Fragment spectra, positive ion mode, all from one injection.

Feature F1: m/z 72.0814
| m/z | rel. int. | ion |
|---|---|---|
| 53.0393 | 1 |  |
| 54.0345 | 1 |  |
| 55.0186 | 4 |  |
| 55.0550 | 27 | C4H7+ (loss of NH3) |
| 56.0502 | 2 | C3H6N+ (loss of CH4) |
| 57.0580 | 11 |  |
| 70.0657 | 1 |  |
| 72.0813 | 100 | precursor |
Identity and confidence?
Ion C4H10N+, likely [M+H]+ of C4H9N; structure open. tR 10.2 min.
Chance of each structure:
  Pyrrolidine, C1CCNC1 as [M+H]+, p=42%
  1-amino-2-methylpropan-2-ol, CC(C)(O)CN as [M+H-H2O]+, p=5%
  not listed, p=53%

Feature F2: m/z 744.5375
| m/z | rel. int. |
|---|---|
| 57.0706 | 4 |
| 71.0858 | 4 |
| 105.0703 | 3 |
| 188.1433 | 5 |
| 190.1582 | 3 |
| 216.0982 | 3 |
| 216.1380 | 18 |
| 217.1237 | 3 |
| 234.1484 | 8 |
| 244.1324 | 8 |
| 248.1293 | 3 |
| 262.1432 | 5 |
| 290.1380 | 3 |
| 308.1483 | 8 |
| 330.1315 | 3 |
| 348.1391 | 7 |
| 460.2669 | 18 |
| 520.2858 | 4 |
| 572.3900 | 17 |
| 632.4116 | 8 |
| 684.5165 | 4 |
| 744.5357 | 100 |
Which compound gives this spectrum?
Precursor loses C2H4O2 to 684.5165. Fragments with one fitting formula: 105.0703 C8H9+, 71.0858 C5H11+, 57.0706 C4H9+. Formula: undetermined. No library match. tR 10.3 min.

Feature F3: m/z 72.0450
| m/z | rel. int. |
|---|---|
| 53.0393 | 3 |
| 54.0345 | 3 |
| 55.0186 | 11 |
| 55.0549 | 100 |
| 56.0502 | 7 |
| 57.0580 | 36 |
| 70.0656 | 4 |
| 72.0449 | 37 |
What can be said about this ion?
The ion is C3H6NO+. Possibly formed in the source. tR 10.3 min.

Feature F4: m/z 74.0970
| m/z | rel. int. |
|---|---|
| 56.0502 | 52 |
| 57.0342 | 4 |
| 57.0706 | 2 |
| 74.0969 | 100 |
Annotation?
Best ion formula, uncertain: C4H12N+. tR 10.3 min.

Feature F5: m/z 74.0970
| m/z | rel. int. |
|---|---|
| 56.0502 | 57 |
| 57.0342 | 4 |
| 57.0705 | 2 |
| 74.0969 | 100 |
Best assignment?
Best ion formula, uncertain: C4H12N+. tR 10.2 min.

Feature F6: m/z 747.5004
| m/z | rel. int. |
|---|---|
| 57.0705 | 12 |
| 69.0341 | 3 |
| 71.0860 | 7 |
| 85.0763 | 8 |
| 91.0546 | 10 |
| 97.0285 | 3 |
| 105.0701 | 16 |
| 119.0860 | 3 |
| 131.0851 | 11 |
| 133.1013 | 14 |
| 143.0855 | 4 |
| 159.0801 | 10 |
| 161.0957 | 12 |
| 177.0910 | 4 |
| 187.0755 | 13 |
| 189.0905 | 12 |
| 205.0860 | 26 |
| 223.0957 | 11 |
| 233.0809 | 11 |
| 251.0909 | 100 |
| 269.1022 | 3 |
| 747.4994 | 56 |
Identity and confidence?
Fragments with one fitting formula: 133.1013 C10H13+, 131.0851 C10H11+, 105.0701 C8H9+, 91.0546 C7H7+, 85.0763 C4H9N2+, 71.0860 C5H11+, 57.0705 C4H9+. Ranked ion formulas (unconfirmed): C50H67O5+ (score 0.14, explains 96%). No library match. tR 10.2 min.

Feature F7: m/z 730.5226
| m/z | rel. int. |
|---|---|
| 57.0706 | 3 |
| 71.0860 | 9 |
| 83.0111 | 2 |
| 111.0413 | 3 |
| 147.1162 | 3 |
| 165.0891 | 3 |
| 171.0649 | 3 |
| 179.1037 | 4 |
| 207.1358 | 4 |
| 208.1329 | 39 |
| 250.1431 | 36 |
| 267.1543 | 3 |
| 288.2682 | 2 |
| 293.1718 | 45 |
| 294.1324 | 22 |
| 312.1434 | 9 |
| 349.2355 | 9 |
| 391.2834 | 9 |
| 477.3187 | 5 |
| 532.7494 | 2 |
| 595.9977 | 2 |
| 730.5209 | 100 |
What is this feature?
Fragments with one fitting formula: 71.0860 C5H11+, 57.0706 C4H9+. Formula: undetermined. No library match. tR 10.2 min.

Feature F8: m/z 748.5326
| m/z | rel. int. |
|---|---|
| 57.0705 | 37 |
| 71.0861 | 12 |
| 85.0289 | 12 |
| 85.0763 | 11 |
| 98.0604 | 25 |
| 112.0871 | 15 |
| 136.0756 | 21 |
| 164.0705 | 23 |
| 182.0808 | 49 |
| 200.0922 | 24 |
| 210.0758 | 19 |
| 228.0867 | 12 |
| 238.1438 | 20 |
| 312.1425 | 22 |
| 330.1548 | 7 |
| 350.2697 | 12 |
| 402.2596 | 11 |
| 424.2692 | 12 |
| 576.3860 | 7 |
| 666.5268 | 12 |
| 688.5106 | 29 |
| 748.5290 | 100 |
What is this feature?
Precursor loses C2H4O2 to 688.5106. Fragments with one fitting formula: 85.0763 C4H9N2+, 85.0289 C4H5O2+, 71.0861 C5H11+, 57.0705 C4H9+. Formula: undetermined. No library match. tR 10.3 min.

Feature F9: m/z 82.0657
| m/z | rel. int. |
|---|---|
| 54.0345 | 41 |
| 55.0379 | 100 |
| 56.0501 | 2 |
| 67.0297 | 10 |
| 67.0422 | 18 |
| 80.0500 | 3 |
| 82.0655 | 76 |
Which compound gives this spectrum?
Ion C5H8N+, likely [M+H]+ of C5H7N; structure open. tR 10.4 min.

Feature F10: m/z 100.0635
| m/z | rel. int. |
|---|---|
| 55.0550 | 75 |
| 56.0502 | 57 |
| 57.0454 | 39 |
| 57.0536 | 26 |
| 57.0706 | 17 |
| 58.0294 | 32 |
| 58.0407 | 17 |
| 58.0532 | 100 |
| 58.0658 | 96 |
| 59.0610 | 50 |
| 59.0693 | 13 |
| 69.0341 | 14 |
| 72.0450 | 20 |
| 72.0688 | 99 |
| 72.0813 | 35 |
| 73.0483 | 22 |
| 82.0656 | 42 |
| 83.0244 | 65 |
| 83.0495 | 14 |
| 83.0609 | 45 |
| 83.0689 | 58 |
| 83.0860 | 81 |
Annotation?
Precursor loses CO to 72.0688, C2H2O to 58.0532. Fragments with one fitting formula: 83.0609 C4H7N2+, 72.0450 C3H6NO+, 69.0341 C4H5O+, 59.0610 C2H7N2+, 58.0658 C3H8N+, 58.0294 C2H4NO+, 57.0454 C2H5N2+, 56.0502 C3H6N+, 55.0550 C4H7+. Formula: undetermined. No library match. tR 10.2 min.

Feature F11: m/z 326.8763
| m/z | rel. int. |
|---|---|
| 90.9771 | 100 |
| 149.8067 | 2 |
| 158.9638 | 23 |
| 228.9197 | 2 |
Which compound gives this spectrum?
Likely salt cluster ion: C2H6O6Cl2Na4K+. tR 10.3 min.

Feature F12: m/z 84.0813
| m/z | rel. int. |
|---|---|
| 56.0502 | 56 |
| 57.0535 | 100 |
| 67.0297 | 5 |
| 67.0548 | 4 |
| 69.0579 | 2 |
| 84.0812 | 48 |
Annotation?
Ion C5H10N+, likely [M+H]+ of C5H9N; structure open. tR 10.2 min.

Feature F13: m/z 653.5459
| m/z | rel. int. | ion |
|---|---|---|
| 55.0186 | 2 |  |
| 57.0706 | 12 | C4H9+ |
| 71.0860 | 15 | C5H11+ |
| 95.0858 | 5 | C7H11+ |
| 107.0493 | 40 | C7H7O+ |
| 107.0855 | 4 | C8H11+ |
| 121.0647 | 13 | C8H9O+ |
| 121.1012 | 8 | C9H13+ |
| 145.1008 | 5 | C11H13+ |
| 147.1167 | 4 |  |
| 150.0912 | 17 | C9H12NO+ |
| 162.1275 | 6 | C11H16N+ |
| 163.1116 | 29 | C11H15O+ |
| 165.1271 | 13 | C11H17O+ |
| 168.1015 | 10 | C9H14NO2+ |
| 190.1224 | 27 | C12H16NO+ |
| 191.1062 | 7 | C12H15O2+ |
| 192.1380 | 27 | C12H18NO+ |
| 218.1168 | 14 | C13H16NO2+ |
| 236.1281 | 17 | C13H18NO3+ |
| 264.1226 | 100 | C14H18NO4+ |
| 282.1331 | 76 | C14H20NO5+ |
Annotation?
Best ion formula, uncertain: C38H73N2O6+. This spectrum alone may not be enough to confirm it. tR 10.2 min.

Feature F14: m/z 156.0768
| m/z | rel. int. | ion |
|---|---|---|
| 55.0550 | 3 |  |
| 56.0502 | 9 | C3H6N+ (loss of C3H4N2O2) |
| 58.0657 | 11 | C3H8N+ (loss of C3H2N2O2) |
| 59.0610 | 8 | C2H7N2+ (loss of C4H3NO2) |
| 68.0502 | 5 | C4H6N+ (loss of C2H4N2O2) |
| 69.0453 | 61 | C3H5N2+ (loss of C3H5NO2) |
| 70.0657 | 11 | C4H8N+ (loss of C2H2N2O2) |
| 72.0813 | 10 | C4H10N+ (loss of C2N2O2) |
| 84.0560 | 3 |  |
| 85.0399 | 6 | C3H5N2O+ (loss of C3H5NO) |
| 85.0766 | 7 | C4H9N2+ (loss of C2HNO2) |
| 97.0763 | 13 | C5H9N2+ (loss of CHNO2) |
| 98.0477 | 40 |  |
| 98.0965 | 23 |  |
| 110.0715 | 100 | C5H8N3+ (loss of CH2O2) |
| 111.0919 | 8 |  |
| 112.0871 | 12 | C5H10N3+ (loss of CO2) |
| 113.1074 | 8 |  |
| 114.0664 | 12 | C4H8N3O+ (loss of C2H2O) |
| 139.0742 | 20 | C6H9N3O+• |
| 139.1227 | 10 |  |
| 156.0802 | 33 |  |
What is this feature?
Ion C6H10N3O2+, likely [M+H]+ of C6H9N3O2; structure open. tR 10.2 min.
Chance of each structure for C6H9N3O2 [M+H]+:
  histidine, NC(Cc1c[nH]cn1)C(=O)O, p=43%
  not listed, p=57%

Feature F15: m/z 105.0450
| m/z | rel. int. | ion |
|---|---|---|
| 54.0346 | 4 |  |
| 55.0185 | 31 |  |
| 64.0188 | 100 | C4H2N+ (loss of C2H3N) |
| 78.0342 | 4 |  |
| 105.0449 | 68 | precursor |
Which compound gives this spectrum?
Best ion formula, uncertain: C6H5N2+. This scan alone may not settle the call. tR 10.4 min.

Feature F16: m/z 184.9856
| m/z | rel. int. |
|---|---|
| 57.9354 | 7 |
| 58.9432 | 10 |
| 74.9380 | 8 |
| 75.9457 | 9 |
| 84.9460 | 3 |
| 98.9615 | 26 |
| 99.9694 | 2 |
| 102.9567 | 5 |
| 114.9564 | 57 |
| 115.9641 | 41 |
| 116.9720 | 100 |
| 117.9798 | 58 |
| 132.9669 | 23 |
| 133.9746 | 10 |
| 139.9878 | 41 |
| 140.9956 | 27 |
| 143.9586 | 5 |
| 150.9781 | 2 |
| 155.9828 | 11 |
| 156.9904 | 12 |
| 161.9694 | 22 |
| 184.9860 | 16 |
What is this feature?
Likely inorganic or metal-containing ion. tR 10.2 min.

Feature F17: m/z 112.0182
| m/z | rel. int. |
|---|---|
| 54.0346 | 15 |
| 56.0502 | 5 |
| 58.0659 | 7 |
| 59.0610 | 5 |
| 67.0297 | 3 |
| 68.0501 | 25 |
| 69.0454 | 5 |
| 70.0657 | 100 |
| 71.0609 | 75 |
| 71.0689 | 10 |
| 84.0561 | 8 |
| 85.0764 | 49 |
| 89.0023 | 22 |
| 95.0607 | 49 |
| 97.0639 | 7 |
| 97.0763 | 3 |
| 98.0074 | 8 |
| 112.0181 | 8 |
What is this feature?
Formula: undetermined. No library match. tR 10.3 min.

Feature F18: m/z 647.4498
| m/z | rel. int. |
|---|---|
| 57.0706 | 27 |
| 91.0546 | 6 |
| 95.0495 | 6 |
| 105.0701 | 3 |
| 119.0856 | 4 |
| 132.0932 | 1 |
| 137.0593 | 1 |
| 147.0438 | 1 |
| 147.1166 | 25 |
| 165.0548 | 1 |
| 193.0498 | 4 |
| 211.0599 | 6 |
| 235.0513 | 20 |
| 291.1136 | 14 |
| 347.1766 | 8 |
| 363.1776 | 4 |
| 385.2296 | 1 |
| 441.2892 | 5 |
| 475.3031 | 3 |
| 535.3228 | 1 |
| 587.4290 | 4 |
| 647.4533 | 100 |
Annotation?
Precursor loses C2H4O2 to 587.4290. Fragments with one fitting formula: 147.1166 C11H15+, 119.0856 C9H11+, 105.0701 C8H9+, 91.0546 C7H7+, 57.0706 C4H9+. Ranked ion formulas (unconfirmed): C36H64NaO8+ (score 0.10, explains 95%). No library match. tR 10.2 min.

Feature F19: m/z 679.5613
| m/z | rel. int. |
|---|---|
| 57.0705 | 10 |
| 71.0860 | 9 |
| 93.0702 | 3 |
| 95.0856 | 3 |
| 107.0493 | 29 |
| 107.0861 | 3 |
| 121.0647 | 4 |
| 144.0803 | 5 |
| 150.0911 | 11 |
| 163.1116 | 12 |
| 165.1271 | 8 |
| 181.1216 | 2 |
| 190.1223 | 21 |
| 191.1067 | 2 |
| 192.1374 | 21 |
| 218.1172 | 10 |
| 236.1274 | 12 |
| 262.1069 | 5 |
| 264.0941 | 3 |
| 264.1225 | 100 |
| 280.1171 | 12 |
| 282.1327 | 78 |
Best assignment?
Fragments with one fitting formula: 71.0860 C5H11+, 57.0705 C4H9+. Ranked ion formulas (unconfirmed): C40H75N2O6+ (score 0.14, explains 100%). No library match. tR 10.3 min.

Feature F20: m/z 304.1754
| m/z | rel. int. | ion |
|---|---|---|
| 69.0341 | 11 | C4H5O+ (*C(=O)C(=C)C) |
| 91.0545 | 9 | C7H7+ |
| 113.0598 | 100 | C6H9O2+ (*CCOC(=O)C(=C)C) |
Which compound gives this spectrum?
[M+NH4]+ of C14H22O6, probably C=C(C)C(=O)OCCOCCOCCOC(=O)C(=C)C. tR 10.2 min.
Chance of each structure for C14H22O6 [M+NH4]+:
  C=C(C)C(=O)OCCOCCOCCOC(=O)C(=C)C, p=75%
  not listed, p=25%

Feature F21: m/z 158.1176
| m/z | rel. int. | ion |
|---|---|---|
| 56.0502 | 52 | C3H6N+ (loss of C5H10O2) |
| 57.0706 | 10 | C4H9+ (loss of C4H7NO2) |
| 58.0658 | 9 | C3H8N+ (loss of C5H8O2) |
| 59.0610 | 19 |  |
| 67.0548 | 3 |  |
| 69.0704 | 31 | C5H9+ (loss of C3H7NO2) |
| 70.0658 | 17 | C4H8N+ (loss of C4H8O2) |
| 86.0968 | 82 | C5H12N+ (loss of C3H4O2) |
| 87.0557 | 81 |  |
| 87.0921 | 3 |  |
| 98.0714 | 4 |  |
| 99.0557 | 3 |  |
| 100.0761 | 5 | C5H10NO+ (loss of C3H6O) |
| 102.0553 | 26 | C4H8NO2+ (loss of C4H8) |
| 102.0917 | 32 | C5H12NO+ (loss of C3H4O) |
| 112.0507 | 4 |  |
| 112.0757 | 3 |  |
| 112.1122 | 100 | C7H14N+ (loss of CH2O2) |
| 116.0456 | 3 |  |
| 116.0820 | 4 |  |
| 131.0599 | 3 |  |
| 158.1168 | 19 | precursor |
Best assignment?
Ion C8H16NO2+, likely [M+H]+ of C8H15NO2; structure open. tR 10.2 min.
Chance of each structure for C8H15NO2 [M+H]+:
  2-(ethenylamino)-4-methylpentanoic acid, C=CNC(CC(C)C)C(=O)O, p=13%
  2-methyl-4-(2-methylpropyl)-1,3-oxazolidin-5-one, CC(C)CC1NC(C)OC1=O, p=4%
  not listed, p=83%

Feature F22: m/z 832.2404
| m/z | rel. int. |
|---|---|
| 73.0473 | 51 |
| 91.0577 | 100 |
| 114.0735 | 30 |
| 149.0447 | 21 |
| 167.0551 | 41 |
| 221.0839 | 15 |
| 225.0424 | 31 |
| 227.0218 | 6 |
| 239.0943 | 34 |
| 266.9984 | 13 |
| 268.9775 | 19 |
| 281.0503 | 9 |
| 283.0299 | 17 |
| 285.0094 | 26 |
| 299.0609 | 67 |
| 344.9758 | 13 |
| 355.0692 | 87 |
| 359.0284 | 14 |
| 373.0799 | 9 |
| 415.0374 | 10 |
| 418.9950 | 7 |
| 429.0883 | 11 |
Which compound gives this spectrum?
Likely siloxane background ion. tR 10.4 min.

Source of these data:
Instrument: Q Exactive Plus
Extract: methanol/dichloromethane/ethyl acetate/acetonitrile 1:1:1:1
State: OK
Setting: city: Binger
Material: backyard soil
Method: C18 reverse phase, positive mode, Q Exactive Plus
Study: Universtiy of Oklahoma USA soils 2019
Tags: soil, citizen science
Repository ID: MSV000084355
